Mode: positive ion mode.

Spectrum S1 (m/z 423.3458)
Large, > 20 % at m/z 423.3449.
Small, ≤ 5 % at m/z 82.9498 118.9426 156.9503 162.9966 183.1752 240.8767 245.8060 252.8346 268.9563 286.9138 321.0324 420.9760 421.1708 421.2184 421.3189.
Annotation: Tentative composition C24H48NaO4+. This ion alone may not settle the call. Eluted at 7.0 min.

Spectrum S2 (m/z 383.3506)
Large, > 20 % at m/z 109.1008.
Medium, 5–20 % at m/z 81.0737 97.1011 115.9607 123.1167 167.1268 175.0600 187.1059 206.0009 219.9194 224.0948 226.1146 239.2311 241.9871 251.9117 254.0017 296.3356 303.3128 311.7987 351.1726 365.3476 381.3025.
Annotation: Tentative composition C24H47O3+. Confidence 0.58. Eluted at 7.0 min.
Possible structures for C24H46O3 [M+H]+ (probability): 4-(oxolan-2-yl)butan-2-yl hexadecanoate, CCCCCCCCCCCCCCCC(=O)OC(C)CCC1CCCO1: 0.06; not listed: 0.94
Peak formulas, by exact mass: 123.1167: C9H15+; 109.1008: C8H13+; 97.1011: C7H13+

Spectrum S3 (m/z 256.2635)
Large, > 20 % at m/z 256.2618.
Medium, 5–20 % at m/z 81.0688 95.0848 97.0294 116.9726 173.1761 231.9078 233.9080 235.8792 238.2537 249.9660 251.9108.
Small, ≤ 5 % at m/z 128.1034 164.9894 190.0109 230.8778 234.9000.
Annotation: Tentative composition C16H34NO+. Eluted at 7.0 min.

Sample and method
Species named by the depositors: Homo sapiens
Mass spectrometer: maXis
Preparation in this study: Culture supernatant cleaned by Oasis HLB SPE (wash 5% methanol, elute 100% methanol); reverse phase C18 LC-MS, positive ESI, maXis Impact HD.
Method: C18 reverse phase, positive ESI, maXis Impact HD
Extract: SPE, 100% methanol elution
Material: culture supernatant
Medium: reinforced clostridial medium
Strain: Propionibacterium acnes HL013PA2
Setting: anaerobic
Project: HMP cultures full set
Accession: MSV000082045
